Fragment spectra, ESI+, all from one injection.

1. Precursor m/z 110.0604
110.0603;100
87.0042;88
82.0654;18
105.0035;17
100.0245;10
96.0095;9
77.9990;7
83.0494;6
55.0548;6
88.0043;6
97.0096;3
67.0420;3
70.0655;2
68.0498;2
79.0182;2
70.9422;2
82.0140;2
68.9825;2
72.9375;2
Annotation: Best ion formula, uncertain: C6H8NO+. This scan alone may not settle the call. Retention 1.5 min.

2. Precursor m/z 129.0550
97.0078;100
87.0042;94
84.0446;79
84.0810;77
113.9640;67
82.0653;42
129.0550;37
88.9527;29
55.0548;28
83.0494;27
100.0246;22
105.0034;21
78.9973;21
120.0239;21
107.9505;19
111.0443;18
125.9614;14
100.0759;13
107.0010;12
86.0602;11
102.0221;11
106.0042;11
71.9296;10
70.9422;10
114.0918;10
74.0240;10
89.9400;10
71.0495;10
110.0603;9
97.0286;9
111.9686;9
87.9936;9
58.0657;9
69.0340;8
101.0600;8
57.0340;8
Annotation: Precursor loses H2O to 111.0443, CH2O2 to 83.0494, C2H2O3 to 55.0548. Low-mass fragments fit 111.0443 C6H7O2+, 101.0600 C5H9O2+, 97.0286 C5H5O2+, 84.0446 C4H6NO+, 83.0494 C5H7O+, 74.0240 C2H4NO2+, 71.0495 C4H7O+, 69.0340 C4H5O+, 57.0340 C3H5O+, 55.0548 C4H7+. Commonly read as 84.0446 (glutamate or glutamine fragment), though other structures fit. No confident formula. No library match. Retention 1.6 min.

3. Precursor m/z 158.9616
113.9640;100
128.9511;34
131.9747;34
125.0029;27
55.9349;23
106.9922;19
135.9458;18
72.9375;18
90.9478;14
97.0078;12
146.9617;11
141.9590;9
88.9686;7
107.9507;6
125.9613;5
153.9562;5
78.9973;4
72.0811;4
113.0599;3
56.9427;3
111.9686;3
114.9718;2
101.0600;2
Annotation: Likely inorganic or metal-containing ion. Confidence 0.80. Retention 1.6 min.

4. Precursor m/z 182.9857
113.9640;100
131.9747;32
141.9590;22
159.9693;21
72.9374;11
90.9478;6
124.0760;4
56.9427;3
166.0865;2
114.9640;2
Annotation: Likely inorganic or metal-containing ion. Confidence 0.80. Retention 1.6 min.

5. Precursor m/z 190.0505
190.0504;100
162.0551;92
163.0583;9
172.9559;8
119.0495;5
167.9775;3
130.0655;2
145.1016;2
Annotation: [M+H]+ of C10H7NO3; a weak lead is Kynurenic acid, O=C(O)c1cc(=O)c2ccccc2[nH]1 or something close to it. Class: Quinolines and derivatives. Confidence 0.53. Retention 1.6 min.
Fragment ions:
- m/z 119.0495 C8H7O+ (C2HNO2 lost)
- m/z 162.0551 C9H8NO2+ (CO lost)
- m/z 190.0504 C10H8NO3+ (precursor)
Ranked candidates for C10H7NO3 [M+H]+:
- Kynurenic acid, O=C(O)c1cc(=O)c2ccccc2[nH]1, p=0.42
- 8-hydroxy-2-quinolinecarboxylic acid, O=C(O)c1ccc2cccc(O)c2n1, p=0.05
- not listed, p=0.53

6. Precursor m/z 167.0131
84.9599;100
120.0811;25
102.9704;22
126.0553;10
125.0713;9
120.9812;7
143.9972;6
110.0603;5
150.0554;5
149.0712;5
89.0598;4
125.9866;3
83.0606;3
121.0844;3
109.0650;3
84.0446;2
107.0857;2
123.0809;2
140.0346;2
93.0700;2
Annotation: Likely calcium adduct ion: CaC5H7N2O2+. Confidence 0.86. Retention 1.6 min.

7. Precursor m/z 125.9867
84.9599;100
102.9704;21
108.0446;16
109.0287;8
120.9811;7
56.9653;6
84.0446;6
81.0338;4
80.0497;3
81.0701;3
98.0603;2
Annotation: Likely calcium adduct ion: CaC3H4NO2+. Confidence 0.65. Retention 1.6 min.

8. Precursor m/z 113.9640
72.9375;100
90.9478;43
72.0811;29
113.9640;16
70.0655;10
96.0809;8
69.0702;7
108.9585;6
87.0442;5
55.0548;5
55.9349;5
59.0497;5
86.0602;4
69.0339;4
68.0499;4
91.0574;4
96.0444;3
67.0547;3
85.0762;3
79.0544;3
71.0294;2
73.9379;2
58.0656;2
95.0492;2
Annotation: Likely iron adduct ion: FeC2H4NO+. Confidence 0.97. Retention 1.7 min.

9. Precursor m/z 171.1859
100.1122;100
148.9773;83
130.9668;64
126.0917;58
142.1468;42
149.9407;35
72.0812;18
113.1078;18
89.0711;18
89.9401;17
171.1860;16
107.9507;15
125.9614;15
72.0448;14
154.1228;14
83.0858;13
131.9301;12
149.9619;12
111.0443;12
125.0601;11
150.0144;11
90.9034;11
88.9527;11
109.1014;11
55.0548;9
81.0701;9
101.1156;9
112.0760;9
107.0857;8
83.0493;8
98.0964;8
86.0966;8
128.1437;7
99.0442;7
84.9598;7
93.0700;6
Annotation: Composition C10H23N2+; not identified further. This scan alone may not settle the call. Some main peaks are unassigned, so the spectrum may be mixed. Retention 1.7 min.

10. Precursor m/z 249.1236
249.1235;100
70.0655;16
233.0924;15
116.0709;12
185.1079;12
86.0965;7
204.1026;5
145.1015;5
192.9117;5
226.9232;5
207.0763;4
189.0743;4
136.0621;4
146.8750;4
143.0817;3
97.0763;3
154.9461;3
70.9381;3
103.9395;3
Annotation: Ion C13H17N2O3+, likely [M+H]+ of C13H16N2O3; structure open. Confidence 0.71. Retention 1.7 min.
Fragment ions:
- m/z 70.0655 C4H8N+
- m/z 86.0965 C5H12N+
- m/z 97.0763 C5H9N2+
- m/z 116.0709 C5H10NO2+
- m/z 143.0817 C6H11N2O2+
- m/z 145.1015 C11H13+
- m/z 185.1079 C12H13N2+ (CH2O2 + H2O lost)
- m/z 204.1026 C12H14NO2+ (CH3NO lost)
- m/z 207.0763 C10H11N2O3+ (C3H6 lost)
- m/z 233.0924 C12H13N2O3+ (CH4 lost)
- m/z 249.1235 C13H17N2O3+ (precursor)

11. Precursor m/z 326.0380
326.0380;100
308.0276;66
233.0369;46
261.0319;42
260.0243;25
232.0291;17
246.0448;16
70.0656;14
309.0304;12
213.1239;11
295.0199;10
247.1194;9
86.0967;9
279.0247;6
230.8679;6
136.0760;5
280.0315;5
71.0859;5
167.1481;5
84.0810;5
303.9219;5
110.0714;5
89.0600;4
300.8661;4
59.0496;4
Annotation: Likely Urothion, CSc1c(C(O)CO)sc2nc3nc(N)[nH]c(=O)c3nc12 (C11H11N5O3S2, [M+H]+). Class: Pteridines and derivatives. Confidence 0.75. Retention 1.7 min.
Fragment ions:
- m/z 59.0496 C3H7O+
- m/z 70.0656 C4H8N+
- m/z 110.0714 C5H8N3+
- m/z 136.0760 C8H10NO+
- m/z 232.0291 C9H6N5OS+ (C2H6O2S lost)
- m/z 233.0369 C9H7N5OS+•
- m/z 246.0448 C10H8N5OS+ (CH4O2S lost)
- m/z 260.0243 C10H6N5O2S+ (CH6OS lost)
- m/z 261.0319 C10H7N5O2S+•
- m/z 295.0199 C10H9N5O2S2+•
- m/z 308.0276 C11H10N5O2S2+ (H2O lost)
- m/z 326.0380 C11H12N5O3S2+ (precursor)
Ranked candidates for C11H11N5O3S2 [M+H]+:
- Urothion, CSc1c(C(O)CO)sc2nc3nc(N)[nH]c(=O)c3nc12, p=0.75
- not listed, p=0.25

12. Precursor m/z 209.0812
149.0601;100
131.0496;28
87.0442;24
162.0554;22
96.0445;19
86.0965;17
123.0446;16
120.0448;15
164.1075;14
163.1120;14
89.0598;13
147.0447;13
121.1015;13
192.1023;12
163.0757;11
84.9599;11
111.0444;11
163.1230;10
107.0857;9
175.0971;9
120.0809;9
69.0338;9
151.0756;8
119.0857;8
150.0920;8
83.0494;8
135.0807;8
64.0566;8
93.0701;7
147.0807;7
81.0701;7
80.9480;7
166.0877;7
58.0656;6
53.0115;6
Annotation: Precursor loses CH2O2 to 163.0757, C2H4O2 to 149.0601. Low-mass fragments fit 135.0807 C9H11O+, 123.0446 C7H7O2+, 121.1015 C9H13+, 119.0857 C9H11+, 111.0444 C6H7O2+, 107.0857 C8H11+, 93.0701 C7H9+, 89.0598 C4H9O2+, 87.0442 C4H7O2+, 83.0494 C5H7O+, 81.0701 C6H9+, 69.0338 C4H5O+, 58.0656 C3H8N+. No confident formula. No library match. Retention 1.7 min.

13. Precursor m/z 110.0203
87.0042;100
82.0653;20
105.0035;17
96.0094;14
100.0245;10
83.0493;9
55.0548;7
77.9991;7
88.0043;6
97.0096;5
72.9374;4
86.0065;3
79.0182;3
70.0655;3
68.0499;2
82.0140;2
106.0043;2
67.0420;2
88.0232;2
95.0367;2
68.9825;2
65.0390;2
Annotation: Likely magnesium adduct ion: MgC2H4N3O+. Confidence 0.91. Retention 1.7 min.

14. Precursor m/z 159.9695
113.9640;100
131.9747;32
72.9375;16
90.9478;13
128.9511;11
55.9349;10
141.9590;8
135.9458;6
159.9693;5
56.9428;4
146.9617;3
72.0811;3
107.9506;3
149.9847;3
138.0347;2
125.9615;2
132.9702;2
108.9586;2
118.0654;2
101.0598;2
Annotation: Likely inorganic or metal-containing ion. Confidence 0.80. Retention 1.8 min.

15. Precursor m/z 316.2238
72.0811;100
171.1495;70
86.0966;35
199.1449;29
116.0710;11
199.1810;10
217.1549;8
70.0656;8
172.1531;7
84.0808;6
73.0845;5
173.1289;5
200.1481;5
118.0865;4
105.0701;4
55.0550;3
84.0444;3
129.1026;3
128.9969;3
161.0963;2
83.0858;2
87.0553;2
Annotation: Likely CC(C)C(N)C(=O)NC(C(=O)NC(C(=O)O)C(C)C)C(C)C or a close isomer (C15H29N3O4, [M+H]+). Class: Polypeptides. Confidence 0.71. Retention 1.8 min.
Fragment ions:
- m/z 70.0656 C4H8N+
- m/z 72.0811 C4H10N+
- m/z 84.0808 C5H10N+
- m/z 86.0966 C5H12N+
- m/z 116.0710 C5H10NO2+
- m/z 118.0865 C5H12NO2+
- m/z 171.1495 C9H19N2O+
- m/z 173.1289 C8H17N2O2+
- m/z 199.1449 C10H19N2O2+
- m/z 199.1810 C11H23N2O+
- m/z 217.1549 C10H21N2O3+ (C5H9NO lost)
Ranked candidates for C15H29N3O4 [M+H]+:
- CC(C)C(N)C(=O)NC(C(=O)NC(C(=O)O)C(C)C)C(C)C, p=0.71
- not listed, p=0.29

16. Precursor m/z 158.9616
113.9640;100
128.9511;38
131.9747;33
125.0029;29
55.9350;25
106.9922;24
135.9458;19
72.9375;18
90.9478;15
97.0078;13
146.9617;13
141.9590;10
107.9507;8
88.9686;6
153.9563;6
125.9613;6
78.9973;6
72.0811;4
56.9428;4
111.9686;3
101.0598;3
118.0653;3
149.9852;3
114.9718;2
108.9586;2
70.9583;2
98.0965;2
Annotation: Likely inorganic or metal-containing ion. Confidence 0.80. Retention 1.8 min.

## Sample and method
Organism: Homo sapiens
MS platform: Q Exactive
Preparation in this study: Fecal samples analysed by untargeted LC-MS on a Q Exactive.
Material: feces
Clinical group: inflammatory bowel disease
Project: IBD Stool Samples Metabolomics
Tags: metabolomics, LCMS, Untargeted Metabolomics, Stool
